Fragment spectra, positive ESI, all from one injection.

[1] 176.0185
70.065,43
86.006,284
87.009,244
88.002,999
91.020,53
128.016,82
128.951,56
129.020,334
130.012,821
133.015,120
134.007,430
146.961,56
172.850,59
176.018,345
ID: Precursor loses C2H2O to 134.007, CH2O2 to 130.012. Observed at 67 s.

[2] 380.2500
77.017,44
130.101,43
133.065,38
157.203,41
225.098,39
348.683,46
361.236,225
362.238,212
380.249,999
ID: Best ion formula, uncertain: C20H36NaO5+. The selected precursor is its M+1 isotope peak. Observed at 267 s.

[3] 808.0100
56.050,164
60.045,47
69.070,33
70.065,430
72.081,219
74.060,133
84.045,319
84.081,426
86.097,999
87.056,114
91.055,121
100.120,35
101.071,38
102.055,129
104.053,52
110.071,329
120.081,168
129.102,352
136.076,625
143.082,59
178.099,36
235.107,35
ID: Low-mass fragments fit 143.082 C6H11N2O2+, 136.076 C8H10NO+, 120.081 C8H10N+, 102.055 C4H8NO2+, 91.055 C7H7+, 87.056 C3H7N2O+, 86.097 C5H12N+, 84.081 C5H10N+, 84.045 C4H6NO+, 74.060 C3H8NO+, 72.081 C4H10N+, 70.065 C4H8N+, 56.050 C3H6N+. Possible markers: 136.076 (tyrosine immonium), 120.081 (phenylalanine immonium), 86.097 (leucine or isoleucine immonium). Observed at 269 s.

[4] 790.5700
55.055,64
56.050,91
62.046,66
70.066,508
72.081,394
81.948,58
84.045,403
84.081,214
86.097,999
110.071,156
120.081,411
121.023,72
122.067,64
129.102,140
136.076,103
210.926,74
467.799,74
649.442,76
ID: Low-mass fragments fit 120.081 C8H10N+, 86.097 C5H12N+, 84.081 C5H10N+, 84.045 C4H6NO+, 72.081 C4H10N+, 70.066 C4H8N+, 56.050 C3H6N+, 55.055 C4H7+. Possible markers: 120.081 (phenylalanine immonium), 86.097 (leucine or isoleucine immonium), 84.081 (lysine or pipecolate immonium). Observed at 310 s.

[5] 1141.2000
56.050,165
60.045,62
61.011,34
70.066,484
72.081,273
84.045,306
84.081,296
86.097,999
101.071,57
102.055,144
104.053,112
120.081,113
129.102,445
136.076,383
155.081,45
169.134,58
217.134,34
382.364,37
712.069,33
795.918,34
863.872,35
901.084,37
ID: Low-mass fragments fit 169.134 C9H17N2O+, 120.081 C8H10N+, 102.055 C4H8NO2+, 101.071 C4H9N2O+, 86.097 C5H12N+, 84.081 C5H10N+, 84.045 C4H6NO+, 72.081 C4H10N+, 70.066 C4H8N+, 60.045 C2H6NO+, 56.050 C3H6N+. Possible markers: 86.097 (leucine or isoleucine immonium), 84.081 (lysine or pipecolate immonium), 84.045 (glutamate or glutamine fragment). Observed at 333 s.

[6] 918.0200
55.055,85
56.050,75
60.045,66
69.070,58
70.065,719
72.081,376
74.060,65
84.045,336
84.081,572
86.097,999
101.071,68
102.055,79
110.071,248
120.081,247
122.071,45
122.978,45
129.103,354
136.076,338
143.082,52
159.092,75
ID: Low-mass fragments fit 159.092 C10H11N2+, 143.082 C6H11N2O2+, 136.076 C8H10NO+, 129.103 C6H13N2O+, 120.081 C8H10N+, 102.055 C4H8NO2+, 101.071 C4H9N2O+, 86.097 C5H12N+, 84.081 C5H10N+, 84.045 C4H6NO+, 74.060 C3H8NO+, 72.081 C4H10N+, 70.065 C4H8N+, 69.070 C5H9+, 60.045 C2H6NO+, 56.050 C3H6N+, 55.055 C4H7+. Possible markers: 136.076 (tyrosine immonium), 120.081 (phenylalanine immonium), 86.097 (leucine or isoleucine immonium). Observed at 268 s.

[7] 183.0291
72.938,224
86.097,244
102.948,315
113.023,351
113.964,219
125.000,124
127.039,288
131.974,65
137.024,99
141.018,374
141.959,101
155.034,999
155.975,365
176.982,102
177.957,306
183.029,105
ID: Precursor loses CO to 155.034, C2H2O to 141.018. Low-mass fragments fit 127.039 C6H7O3+, 113.023 C5H5O3+. Observed at 44 s.

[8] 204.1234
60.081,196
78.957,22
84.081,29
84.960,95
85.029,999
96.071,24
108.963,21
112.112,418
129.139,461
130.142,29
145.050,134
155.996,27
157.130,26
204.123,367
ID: Tentatively Acetylcarnitine, CC(=O)OC(CC(=O)O)C[N+](C)(C)C or a related isomer (C9H18NO4, [M]+). Observed at 47 s.
Candidates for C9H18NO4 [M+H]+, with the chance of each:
  Acetylcarnitine, CC(=O)OC(CC(=O)O)C[N+](C)(C)C (30%)
  something else (70%)
Peaks:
  60.081: C3H10N+
  85.029: C4H5O2+
  112.112: C7H14N+ (C2H4O4 lost)
  145.050: C6H9O4+ (C3H9N lost)
  204.123: precursor

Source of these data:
Sample origin: Mus musculus
Acquired on: Q Exactive
Preparation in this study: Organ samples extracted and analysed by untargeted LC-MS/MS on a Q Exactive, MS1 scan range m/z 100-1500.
This injection: sex: female
Project: ABX 3D Mouse Plates 22-28
